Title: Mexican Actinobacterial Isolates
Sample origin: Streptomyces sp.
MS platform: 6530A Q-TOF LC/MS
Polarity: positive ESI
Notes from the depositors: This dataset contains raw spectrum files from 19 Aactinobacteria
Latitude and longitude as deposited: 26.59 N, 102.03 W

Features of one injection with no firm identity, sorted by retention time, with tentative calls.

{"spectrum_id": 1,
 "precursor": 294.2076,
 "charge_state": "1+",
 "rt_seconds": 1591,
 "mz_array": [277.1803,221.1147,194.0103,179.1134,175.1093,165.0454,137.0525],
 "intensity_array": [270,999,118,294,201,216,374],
 "ann": ["C17H25O3+","C13H17O3+","","","","",""]}
Call: Ion formula probably C17H28NO3+.

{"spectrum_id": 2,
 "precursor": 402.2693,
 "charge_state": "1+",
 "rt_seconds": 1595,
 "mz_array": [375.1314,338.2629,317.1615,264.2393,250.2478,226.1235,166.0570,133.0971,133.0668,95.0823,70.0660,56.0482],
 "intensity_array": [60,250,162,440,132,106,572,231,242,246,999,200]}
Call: By mass alone: 70.0660 C4H8N+, 56.0482 C3H6N+. Commonly read as 70.0660 (proline immonium), though other structures fit. No formula scored well. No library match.

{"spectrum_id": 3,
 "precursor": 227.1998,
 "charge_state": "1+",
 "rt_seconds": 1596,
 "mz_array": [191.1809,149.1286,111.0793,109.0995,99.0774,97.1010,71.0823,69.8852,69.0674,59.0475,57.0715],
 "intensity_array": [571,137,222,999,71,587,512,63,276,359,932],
 "ann": ["C14H23+","","C7H11O+","C8H13+","","C7H13+","","","","C3H7O+","C4H9+"]}
Call: Likely formula C14H26O2 ([M+H]+, ion C14H27O2+).

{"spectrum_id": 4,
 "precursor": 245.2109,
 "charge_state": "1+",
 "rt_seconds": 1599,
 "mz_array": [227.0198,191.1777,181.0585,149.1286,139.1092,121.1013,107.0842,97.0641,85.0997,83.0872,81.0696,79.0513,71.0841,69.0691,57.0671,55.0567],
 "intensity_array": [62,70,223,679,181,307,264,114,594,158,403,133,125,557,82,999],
 "ann": ["","C14H23+","","","","C9H13+","C8H11+","C6H9O+","C6H13+","C6H11+","C6H9+","","C5H11+","C5H9+","",""]}
Call: Likely formula C14H28O3 ([M+H]+, ion C14H29O3+).
Ranked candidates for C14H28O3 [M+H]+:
  0.23 hydroxytetradecanoate, CCCCCCCCCCCC(O)CC(=O)O
  0.09 2-hydroxymyristate, CCCCCCCCCCCCC(O)C(=O)O
  0.07 14-hydroxytetradecanoate, O=C(O)CCCCCCCCCCCCCO
  0.61 other

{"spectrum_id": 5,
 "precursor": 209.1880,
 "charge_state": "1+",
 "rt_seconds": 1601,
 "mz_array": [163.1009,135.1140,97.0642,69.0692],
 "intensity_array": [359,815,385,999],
 "ann": ["","","C6H9O+","C5H9+"]}
Call: Ion formula probably C14H25O+. A better scan would help confirm this.

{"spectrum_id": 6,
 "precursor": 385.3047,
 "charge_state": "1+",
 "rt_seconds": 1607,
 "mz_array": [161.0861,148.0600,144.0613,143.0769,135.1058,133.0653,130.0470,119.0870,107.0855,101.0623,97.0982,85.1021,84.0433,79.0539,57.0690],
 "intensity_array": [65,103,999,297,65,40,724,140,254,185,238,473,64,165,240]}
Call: By mass alone: 85.1021 C6H13+, 57.0690 C4H9+. No formula scored well. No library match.

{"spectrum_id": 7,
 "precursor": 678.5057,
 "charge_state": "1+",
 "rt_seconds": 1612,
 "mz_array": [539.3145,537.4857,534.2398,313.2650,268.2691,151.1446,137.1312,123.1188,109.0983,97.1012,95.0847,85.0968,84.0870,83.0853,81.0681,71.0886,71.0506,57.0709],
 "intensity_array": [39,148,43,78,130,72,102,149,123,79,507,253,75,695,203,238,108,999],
 "ann": ["","C34H65O4+","","","","","C10H17+","","","C7H13+","C7H11+","","","C6H11+","C6H9+","","C4H7O+","C4H9+"]}
Call: Ion formula probably C36H73NO8P+. Likely class: Glycerophospholipids.

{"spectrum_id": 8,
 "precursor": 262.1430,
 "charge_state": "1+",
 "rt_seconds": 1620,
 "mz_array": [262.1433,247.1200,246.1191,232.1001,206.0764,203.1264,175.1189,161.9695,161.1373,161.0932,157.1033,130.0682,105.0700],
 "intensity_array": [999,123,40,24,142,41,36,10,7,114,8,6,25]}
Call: Ion formula probably C15H20NO3+. Another ion of the same compound would help confirm this.

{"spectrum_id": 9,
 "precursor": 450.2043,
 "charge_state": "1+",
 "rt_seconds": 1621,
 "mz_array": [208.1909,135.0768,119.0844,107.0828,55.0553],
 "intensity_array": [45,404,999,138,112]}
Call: By mass alone: 55.0553 C4H7+. Tentative formulas, best first: C25H28N3O5+ 0.10. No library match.

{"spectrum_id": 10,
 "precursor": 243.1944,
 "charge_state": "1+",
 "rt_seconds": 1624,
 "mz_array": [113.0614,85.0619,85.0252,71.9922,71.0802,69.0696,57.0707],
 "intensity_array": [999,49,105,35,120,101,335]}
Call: Tentative formulas, best first: C14H27O3+ 0.51. Top candidate: [M+H]+ of C14H26O3. Assuming C14H27O3+: peaks explained: 113.0614 C6H9O2+, 69.0696 C5H9+, 57.0707 C4H9+. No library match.

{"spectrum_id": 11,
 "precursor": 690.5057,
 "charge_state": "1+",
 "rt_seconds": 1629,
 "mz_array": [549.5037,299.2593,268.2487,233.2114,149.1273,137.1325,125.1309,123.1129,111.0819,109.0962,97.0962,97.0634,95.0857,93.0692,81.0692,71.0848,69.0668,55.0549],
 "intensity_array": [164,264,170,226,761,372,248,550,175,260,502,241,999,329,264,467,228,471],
 "ann": ["C32H70O4P+","C18H35O3+","","C13H29O3+","","C10H17+","C9H17+","","C7H11O+","","","C6H9O+","C7H11+","C7H9+","C6H9+","C5H11+","","C4H7+"]}
Call: Likely formula C37H69O8P ([M+NH4]+, ion C37H73NO8P+). Likely class: Glycerophospholipids.

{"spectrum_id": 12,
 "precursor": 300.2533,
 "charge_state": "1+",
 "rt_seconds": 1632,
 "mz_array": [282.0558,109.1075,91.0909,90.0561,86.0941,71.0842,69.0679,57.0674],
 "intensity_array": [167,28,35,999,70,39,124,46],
 "ann": ["","","","C3H8NO2+","","","C5H9+",""]}
Call: Likely formula C17H33NO3 ([M+H]+, ion C17H34NO3+). Likely class: Carboxylic acids and derivatives.
Ranked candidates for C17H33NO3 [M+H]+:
  0.22 2-[methyl(tetradecanoyl)amino]acetic acid, CCCCCCCCCCCCCC(=O)N(C)CC(=O)O
  0.78 other

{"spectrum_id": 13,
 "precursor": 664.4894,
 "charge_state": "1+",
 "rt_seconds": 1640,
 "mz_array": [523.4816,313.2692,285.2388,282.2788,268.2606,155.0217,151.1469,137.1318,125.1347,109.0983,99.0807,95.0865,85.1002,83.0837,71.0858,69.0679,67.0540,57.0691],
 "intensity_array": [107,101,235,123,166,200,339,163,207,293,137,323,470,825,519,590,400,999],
 "ann": ["","","C17H33O3+","C18H36NO+","C17H34NO+","","C11H19+","C10H17+","","","C6H11O+","C7H11+","C6H13+","C6H11+","C5H11+","C5H9+","C5H7+","C4H9+"]}
Call: Probably PE 30:0, C35H70NO8P, as [M+H]+.

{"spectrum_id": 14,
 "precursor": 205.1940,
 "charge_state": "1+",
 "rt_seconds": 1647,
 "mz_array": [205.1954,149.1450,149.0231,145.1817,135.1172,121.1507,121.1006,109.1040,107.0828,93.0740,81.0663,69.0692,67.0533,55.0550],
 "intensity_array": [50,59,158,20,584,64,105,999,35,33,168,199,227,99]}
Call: The ion is C15H25+. Some main peaks are unassigned, so the spectrum may be mixed.

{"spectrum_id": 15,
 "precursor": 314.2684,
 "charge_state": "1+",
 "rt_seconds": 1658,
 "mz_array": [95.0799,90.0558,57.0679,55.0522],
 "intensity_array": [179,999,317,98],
 "ann": ["","C3H8NO2+","C4H9+",""]}
Call: Likely formula C18H35NO3 ([M+H]+, ion C18H36NO3+). Likely class: Carboxylic acids and derivatives.
Ranked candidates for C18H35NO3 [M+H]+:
  0.28 2-(pentadecanoylamino)propanoic acid, CCCCCCCCCCCCCCC(=O)NC(C)C(=O)O
  0.72 other

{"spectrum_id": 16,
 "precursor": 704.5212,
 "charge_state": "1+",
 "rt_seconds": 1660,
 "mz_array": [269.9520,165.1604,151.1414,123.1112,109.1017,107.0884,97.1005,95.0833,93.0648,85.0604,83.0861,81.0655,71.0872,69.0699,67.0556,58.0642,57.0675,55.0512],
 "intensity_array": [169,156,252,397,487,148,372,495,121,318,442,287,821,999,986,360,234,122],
 "ann": ["","","","","C8H13+","","C7H13+","","","","C6H11+","","C5H11+","C5H9+","C5H7+","C3H8N+","",""]}
Call: Ion formula probably C38H75NO8P+. Likely class: Glycerophospholipids.

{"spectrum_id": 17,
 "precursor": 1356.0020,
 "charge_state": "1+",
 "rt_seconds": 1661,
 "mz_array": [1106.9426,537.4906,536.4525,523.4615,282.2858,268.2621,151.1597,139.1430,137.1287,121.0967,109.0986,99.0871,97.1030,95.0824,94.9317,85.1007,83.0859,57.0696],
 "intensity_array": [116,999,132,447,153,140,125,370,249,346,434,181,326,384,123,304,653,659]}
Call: Ion formula probably C72H145N2O16P2+. Another ion of the same compound would help confirm this. Some main peaks are unassigned, so the spectrum may be mixed.

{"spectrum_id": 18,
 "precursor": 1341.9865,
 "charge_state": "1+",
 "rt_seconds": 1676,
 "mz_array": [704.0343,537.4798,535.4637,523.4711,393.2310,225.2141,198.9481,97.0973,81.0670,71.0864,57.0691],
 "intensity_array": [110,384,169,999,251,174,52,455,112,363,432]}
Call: Ion formula probably C74H137N2O18+. Some main peaks are unassigned, so the spectrum may be mixed.

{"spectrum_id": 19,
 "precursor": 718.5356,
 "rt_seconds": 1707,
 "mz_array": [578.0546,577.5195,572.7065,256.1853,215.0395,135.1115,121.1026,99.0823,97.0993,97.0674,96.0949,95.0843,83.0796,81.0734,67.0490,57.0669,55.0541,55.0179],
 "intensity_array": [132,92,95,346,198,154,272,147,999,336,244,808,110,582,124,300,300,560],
 "ann": ["","C37H69O4+","","","","","C9H13+","","C7H13+","","","C7H11+","","","","","C4H7+","C3H3O+"]}
Call: Likely formula C39H73O8P ([M+NH4]+, ion C39H77NO8P+). Likely class: Glycerophospholipids.

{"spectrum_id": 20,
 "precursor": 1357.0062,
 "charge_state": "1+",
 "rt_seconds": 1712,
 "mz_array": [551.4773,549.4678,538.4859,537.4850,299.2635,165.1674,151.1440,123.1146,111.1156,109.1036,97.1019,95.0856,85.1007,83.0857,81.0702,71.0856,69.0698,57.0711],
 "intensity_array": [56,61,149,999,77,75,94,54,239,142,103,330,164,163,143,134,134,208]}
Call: By mass alone: 111.1156 C8H15+, 97.1019 C7H13+, 85.1007 C6H13+, 83.0857 C6H11+, 71.0856 C5H11+, 69.0698 C5H9+, 57.0711 C4H9+. No formula scored well. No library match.

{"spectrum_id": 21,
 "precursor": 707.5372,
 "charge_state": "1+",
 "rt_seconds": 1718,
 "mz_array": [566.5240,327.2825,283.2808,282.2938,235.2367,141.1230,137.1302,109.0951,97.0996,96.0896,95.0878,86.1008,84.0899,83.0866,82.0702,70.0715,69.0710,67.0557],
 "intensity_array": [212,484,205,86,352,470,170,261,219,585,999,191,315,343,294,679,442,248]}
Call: Ion formula probably C37H76N2O8P+. Another ion of the same compound would help confirm this. Some main peaks are unassigned, so the spectrum may be mixed.

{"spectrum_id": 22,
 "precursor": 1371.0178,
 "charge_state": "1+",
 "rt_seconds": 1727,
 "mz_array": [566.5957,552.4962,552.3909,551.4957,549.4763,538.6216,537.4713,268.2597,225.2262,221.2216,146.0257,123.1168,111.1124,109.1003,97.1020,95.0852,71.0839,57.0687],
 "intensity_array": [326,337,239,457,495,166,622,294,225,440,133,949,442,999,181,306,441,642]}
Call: By mass alone: 97.1020 C7H13+, 71.0839 C5H11+, 57.0687 C4H9+. No formula scored well. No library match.

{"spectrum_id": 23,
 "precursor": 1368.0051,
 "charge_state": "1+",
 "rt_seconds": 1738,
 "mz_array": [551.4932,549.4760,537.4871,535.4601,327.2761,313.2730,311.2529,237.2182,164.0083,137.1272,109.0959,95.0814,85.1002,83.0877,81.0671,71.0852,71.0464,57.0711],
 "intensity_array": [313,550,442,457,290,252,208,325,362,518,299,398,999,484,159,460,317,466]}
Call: By mass alone: 85.1002 C6H13+, 71.0852 C5H11+, 57.0711 C4H9+. No formula scored well. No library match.

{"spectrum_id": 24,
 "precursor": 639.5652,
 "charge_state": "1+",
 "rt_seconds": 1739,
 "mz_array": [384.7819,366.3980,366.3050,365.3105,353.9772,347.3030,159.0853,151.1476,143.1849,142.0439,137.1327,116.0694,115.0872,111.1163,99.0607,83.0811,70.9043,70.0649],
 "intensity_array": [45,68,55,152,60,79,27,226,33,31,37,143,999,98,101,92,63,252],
 "ann": ["","","","","","C22H39N2O+","","C11H19+","","","","C5H10NO2+","C5H11N2O+","C8H15+","","","","C4H8N+"]}
Call: [M+H]+ of C38H74N2O5; a weak lead is 5-amino-2-(7-henicosanoyloxydodecanoylamino)pentanoic acid, CCCCCCCCCCCCCCCCCCCCC(=O)OC(CCCCC)CCCCCC(=O)NC(CCCN)C(=O)O or something close to it. Likely class: Carboxylic acids and derivatives. A better scan would help confirm this.

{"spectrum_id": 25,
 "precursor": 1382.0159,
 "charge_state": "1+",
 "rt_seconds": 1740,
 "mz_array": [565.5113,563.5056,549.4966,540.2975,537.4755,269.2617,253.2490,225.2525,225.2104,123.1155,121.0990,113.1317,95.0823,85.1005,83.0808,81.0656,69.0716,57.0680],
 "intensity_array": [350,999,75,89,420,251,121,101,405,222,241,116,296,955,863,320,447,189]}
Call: By mass alone: 113.1317 C8H17+, 85.1005 C6H13+, 69.0716 C5H9+, 57.0680 C4H9+. No formula scored well. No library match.
